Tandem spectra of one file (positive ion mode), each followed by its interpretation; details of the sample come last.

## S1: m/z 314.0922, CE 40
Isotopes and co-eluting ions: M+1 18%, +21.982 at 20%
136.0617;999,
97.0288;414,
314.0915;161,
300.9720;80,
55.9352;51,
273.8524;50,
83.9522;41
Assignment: Likely formula C11H15N5O4S ([M+H]+, ion C11H16N5O4S+). Confidence 0.71. Eluted at 2.9 min.
Chance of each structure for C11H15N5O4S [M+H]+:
5'-Deoxy-5'-(methylsulfinyl)adenosine, C[S+]([O-])CC1OC(n2cnc3c(N)ncnc32)C(O)C1O: 30%
Nc1ncnc2c1ncn2C1OC(COCS)C(O)C1O: 3%
CSOCC1OC(n2cnc3c(N)ncnc32)C(O)C1O: 3%
none of these: 64%
Peaks:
m/z 97.0288 C5H5O2+
m/z 314.0915 C11H16N5O4S+ (precursor)

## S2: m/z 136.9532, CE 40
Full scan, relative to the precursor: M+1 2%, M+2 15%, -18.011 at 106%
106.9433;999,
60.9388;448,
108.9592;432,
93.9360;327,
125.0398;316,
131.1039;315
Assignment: Reads as inorganic or metal-containing ion. Confidence 0.80. Eluted at 2.9 min.

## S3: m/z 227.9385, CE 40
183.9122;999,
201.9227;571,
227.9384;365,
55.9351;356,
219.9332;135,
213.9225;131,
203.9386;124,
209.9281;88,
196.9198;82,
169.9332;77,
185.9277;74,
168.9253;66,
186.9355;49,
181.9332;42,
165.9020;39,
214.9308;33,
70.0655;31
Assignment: Reads as inorganic or metal-containing ion. Confidence 0.80. Eluted at 2.9 min.

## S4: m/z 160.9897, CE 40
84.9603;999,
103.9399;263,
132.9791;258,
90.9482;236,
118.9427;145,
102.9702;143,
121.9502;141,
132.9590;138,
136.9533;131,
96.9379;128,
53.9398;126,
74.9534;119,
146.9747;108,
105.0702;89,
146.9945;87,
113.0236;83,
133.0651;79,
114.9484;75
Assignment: Reads as inorganic or metal-containing ion. Confidence 0.80. The spectrum may be mixed. Eluted at 2.9 min.

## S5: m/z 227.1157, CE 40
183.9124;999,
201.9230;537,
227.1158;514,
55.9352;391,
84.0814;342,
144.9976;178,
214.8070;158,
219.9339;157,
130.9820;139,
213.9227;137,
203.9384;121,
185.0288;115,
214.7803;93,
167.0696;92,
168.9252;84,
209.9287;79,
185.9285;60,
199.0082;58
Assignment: The ion is C12H16N2NaO+. Another ion of the same compound would help confirm this. Much of the strong signal is not assigned to this ion. The spectrum may be mixed. Eluted at 2.9 min.

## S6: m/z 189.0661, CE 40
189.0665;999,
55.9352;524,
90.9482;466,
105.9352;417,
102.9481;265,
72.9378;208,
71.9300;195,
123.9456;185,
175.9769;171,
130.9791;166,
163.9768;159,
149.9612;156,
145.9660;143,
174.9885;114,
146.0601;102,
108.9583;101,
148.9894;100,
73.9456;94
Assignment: No formula scored well. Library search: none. The spectrum may be mixed. Eluted at 2.9 min.

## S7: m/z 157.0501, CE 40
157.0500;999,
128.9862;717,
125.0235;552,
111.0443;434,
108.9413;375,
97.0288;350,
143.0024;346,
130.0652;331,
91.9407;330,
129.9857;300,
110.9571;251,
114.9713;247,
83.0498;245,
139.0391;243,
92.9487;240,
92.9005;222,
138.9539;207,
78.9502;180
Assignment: Neutral losses: CH4O to 125.0235, CH2O2 to 111.0443, C2H4O2 to 97.0288, C2H2O3 to 83.0498. Low-mass fragments fit 125.0235 C6H5O3+, 111.0443 C6H7O2+, 97.0288 C5H5O2+, 83.0498 C5H7O+. No formula scored well. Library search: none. The spectrum may be mixed. Eluted at 2.9 min.

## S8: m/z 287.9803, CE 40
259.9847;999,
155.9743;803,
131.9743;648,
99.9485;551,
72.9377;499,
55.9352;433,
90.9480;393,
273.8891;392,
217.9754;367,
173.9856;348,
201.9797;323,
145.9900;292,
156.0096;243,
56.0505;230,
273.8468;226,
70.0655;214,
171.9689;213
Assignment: Reads as inorganic or metal-containing ion. Confidence 0.80. Eluted at 2.9 min.

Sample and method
Organism: Triticum aestivum
Mass spectrometer: Thermo Q Exactive HF-X Orbitrap
Sample: strain: Zhengmai 7698; extract: 80% methanol; material: grain; method: positive polarity, C18; chromatography: Reversed phase; Thermo Hypersil GOLD C18 (100 x 2.1mm, 1.9um); cultivar: ZM7698
Study: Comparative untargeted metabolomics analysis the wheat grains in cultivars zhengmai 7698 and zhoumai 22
